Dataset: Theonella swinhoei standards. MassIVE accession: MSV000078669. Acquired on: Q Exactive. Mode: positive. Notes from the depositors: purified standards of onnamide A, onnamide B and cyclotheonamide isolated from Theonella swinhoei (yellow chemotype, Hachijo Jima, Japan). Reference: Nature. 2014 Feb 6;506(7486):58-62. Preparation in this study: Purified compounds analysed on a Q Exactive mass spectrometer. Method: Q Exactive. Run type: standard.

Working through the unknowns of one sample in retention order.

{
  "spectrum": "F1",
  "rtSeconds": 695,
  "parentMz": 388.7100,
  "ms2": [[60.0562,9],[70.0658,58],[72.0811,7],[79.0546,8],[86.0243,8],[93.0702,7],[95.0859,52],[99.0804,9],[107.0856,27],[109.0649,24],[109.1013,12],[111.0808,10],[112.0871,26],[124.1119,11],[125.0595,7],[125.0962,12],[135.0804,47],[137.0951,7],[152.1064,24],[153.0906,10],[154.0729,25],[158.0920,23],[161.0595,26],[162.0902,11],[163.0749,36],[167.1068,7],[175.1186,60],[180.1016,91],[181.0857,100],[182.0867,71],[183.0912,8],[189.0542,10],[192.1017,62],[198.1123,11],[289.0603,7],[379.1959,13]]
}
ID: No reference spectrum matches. No confident formula. Fragments with one fitting formula: 107.0856 C8H11+, 95.0859 C7H11+, 70.0658 C4H8N+. Commonly read as 70.0658 (proline immonium), though other structures fit.

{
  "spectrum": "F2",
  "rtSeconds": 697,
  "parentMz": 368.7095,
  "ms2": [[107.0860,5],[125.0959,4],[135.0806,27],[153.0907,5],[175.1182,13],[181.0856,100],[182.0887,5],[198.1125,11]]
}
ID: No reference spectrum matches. No confident formula. Fragments with one fitting formula: 135.0806 C9H11O+, 107.0860 C8H11+.

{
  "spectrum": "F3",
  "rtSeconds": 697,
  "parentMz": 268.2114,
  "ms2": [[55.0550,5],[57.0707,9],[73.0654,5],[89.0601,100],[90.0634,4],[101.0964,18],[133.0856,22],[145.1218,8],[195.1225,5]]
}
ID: Fragments: 195.1225 C8H19O5+, 145.1218 C8H17O2+, 133.0856 C6H13O3+, 101.0964 C6H13O+, 89.0601 C4H9O2+, 57.0707 C4H9+. Likely Tetraethyleneglycol monobutyl ether, CCCCOCCOCCOCCOCCO (C12H26O5, [M+NH4]+). Class: Organooxygen compounds. Confidence 0.88.
Candidates for C12H26O5 [M+NH4]+, with the chance of each: Tetraethyleneglycol monobutyl ether, CCCCOCCOCCOCCOCCO 0.88 | other 0.12

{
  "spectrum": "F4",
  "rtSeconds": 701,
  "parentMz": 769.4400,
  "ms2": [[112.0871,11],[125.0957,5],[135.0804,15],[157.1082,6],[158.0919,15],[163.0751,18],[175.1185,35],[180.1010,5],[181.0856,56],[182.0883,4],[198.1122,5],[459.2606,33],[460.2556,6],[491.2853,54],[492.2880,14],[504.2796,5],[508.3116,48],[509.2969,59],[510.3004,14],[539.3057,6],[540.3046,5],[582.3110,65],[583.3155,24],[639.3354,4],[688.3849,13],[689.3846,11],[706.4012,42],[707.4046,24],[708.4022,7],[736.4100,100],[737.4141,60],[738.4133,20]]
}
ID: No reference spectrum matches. No confident formula. Fragments with one fitting formula: 157.1082 C6H13N4O+, 112.0871 C5H10N3+.

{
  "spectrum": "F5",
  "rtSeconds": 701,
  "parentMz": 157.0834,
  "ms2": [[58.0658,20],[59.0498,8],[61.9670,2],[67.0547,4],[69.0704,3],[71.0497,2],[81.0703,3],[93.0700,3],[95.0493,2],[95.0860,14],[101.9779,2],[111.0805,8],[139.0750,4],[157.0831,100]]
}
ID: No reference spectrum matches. No confident formula. Fragments with one fitting formula: 59.0498 C3H7O+.

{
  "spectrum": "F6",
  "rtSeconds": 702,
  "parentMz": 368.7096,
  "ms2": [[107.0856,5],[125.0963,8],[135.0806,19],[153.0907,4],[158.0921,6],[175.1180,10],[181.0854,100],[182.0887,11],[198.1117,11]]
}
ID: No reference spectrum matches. No confident formula. Fragments with one fitting formula: 158.0921 C6H12N3O2+, 135.0806 C9H11O+, 125.0963 C8H13O+.

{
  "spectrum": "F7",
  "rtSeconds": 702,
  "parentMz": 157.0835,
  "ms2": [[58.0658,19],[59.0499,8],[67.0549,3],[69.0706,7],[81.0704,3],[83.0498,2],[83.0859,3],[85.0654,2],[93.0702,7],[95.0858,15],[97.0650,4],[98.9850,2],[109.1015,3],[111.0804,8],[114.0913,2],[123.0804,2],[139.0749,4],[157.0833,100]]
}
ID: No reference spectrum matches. No confident formula. Fragments with one fitting formula: 85.0654 C5H9O+, 83.0498 C5H7O+, 59.0499 C3H7O+.

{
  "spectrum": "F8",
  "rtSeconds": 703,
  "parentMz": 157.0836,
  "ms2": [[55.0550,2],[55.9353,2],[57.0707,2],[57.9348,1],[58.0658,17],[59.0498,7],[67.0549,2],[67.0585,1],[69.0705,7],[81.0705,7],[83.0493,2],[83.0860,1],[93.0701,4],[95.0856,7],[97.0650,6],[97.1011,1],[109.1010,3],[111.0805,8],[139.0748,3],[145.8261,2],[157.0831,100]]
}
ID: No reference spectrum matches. No confident formula. Neutral losses: H2O to 139.0748. Fragments with one fitting formula: 83.0493 C5H7O+, 59.0498 C3H7O+, 57.0707 C4H9+.
